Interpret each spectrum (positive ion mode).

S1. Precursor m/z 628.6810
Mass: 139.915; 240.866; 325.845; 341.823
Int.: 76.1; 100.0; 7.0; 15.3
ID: Reads as inorganic or metal-containing ion. Confidence 0.80. Retention time: 0.4 min.

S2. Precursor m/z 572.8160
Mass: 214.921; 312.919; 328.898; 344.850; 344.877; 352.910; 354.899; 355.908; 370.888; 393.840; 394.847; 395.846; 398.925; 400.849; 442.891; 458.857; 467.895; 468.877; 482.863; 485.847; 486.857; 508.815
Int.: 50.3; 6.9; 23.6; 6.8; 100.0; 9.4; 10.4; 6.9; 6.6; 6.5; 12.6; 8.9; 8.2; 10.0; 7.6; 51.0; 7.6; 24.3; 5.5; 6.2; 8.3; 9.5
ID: Reads as inorganic or metal-containing ion. Confidence 0.65. Retention time: 0.4 min.

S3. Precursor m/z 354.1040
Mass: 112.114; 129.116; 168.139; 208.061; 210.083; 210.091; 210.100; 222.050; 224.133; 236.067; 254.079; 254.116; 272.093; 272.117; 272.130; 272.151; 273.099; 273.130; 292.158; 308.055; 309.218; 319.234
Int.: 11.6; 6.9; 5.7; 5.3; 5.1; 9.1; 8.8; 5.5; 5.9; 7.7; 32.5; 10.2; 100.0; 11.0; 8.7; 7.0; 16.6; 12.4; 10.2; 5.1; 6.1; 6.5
annotation: -; -; C10H18NO+; -; C5H16N5S2+; -; -; -; -; -; C11H16N3S2+; -; -; -; -; -; -; C12H18N4NaO2+ loss of H3NS2; -; -; -; -
ID: Tentatively nizatidine, CNC(=C[N+](=O)[O-])NCCSCc1csc(CN(C)C)n1 (C12H21N5O2S2, [M+Na]+). Confidence 0.62. Retention time: 4.8 min.

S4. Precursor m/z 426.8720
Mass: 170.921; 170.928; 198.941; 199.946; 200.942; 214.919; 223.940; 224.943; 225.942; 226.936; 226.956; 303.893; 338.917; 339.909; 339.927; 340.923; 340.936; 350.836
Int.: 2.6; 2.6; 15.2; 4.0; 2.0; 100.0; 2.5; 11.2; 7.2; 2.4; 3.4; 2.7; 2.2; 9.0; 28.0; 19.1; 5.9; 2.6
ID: Reads as inorganic or metal-containing ion. A better scan would help confirm this. Confidence 0.78. Retention time: 0.4 min.

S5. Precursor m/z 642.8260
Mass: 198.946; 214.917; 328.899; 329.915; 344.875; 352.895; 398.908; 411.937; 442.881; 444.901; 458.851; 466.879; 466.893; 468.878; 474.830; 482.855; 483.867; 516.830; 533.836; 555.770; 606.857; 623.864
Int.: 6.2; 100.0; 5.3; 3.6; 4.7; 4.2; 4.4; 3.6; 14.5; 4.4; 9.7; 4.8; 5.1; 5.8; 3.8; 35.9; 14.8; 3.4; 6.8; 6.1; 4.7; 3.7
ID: Reads as inorganic or metal-containing ion. Confidence 0.65. Retention time: 0.4 min.

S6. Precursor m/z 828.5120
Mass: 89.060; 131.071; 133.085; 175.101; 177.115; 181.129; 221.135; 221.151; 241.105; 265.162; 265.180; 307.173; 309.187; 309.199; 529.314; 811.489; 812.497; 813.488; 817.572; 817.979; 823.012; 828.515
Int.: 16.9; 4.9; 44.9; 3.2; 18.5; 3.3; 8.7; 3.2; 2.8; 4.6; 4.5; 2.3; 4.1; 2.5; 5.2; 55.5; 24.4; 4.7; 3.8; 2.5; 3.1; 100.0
annotation: C4H9O2+; C6H11O3+; C6H13O3+; -; -; -; -; -; C12H17O5+; C12H25O6+; C16H25O3+; C14H27O7+; C21H25O2+; -; -; C36H75O19+ loss of NH3; -; -; -; -; -; C36H78NO19+ precursor
ID: Best ion formula, uncertain: C36H78NO19+. Likely class: Organooxygen compounds. Confidence 0.84. Retention time: 5.2 min.

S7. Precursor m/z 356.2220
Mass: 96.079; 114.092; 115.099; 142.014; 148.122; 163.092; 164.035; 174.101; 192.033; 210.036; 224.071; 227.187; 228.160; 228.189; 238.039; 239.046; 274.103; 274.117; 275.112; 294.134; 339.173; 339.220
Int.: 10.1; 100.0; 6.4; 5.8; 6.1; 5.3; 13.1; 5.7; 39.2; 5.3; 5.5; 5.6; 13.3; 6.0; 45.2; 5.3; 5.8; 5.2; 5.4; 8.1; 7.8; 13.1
annotation: -; C6H12NO+; -; -; -; -; C8H6NO3+; -; -; -; -; -; C12H22NO3+; -; -; -; -; -; -; -; -; -
ID: Best ion formula, uncertain: C22H30NO3+. Confidence 0.57. Retention time: 4.5 min.

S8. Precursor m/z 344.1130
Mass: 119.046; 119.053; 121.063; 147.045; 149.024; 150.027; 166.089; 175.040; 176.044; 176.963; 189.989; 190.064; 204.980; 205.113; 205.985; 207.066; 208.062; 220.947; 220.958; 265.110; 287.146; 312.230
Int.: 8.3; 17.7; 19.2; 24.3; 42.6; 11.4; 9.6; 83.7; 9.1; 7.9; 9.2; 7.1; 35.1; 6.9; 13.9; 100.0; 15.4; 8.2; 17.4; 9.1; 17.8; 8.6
annotation: -; -; -; C9H7O2+; C8H5O3+; -; -; C10H7O3+; -; -; -; C14H8N+; -; -; -; C11H11O4+; C10H10NO4+; -; -; -; -; -
ID: Ion C18H18NO6+, likely [M+H]+ of C18H17NO6; structure open. Confidence 0.78. Retention time: 5.0 min.
Chance of each structure for C18H17NO6 [M+H]+: Avenanthramide 1s, COc1cc(C=CC(=O)Nc2ccccc2C(=O)O)cc(OC)c1O 0.15 | COc1cc(C=CC(=O)Nc2ccc(C(=O)O)cc2)cc(OC)c1O 0.04 | other 0.81

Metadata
Source given for the study: cover crops
Preparation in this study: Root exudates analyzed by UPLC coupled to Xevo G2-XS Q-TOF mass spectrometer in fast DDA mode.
Sample metadata: material: root exudate
Project: CoverCrop RootExudates LCMS/MS DDA
Tags: cover crops
Repository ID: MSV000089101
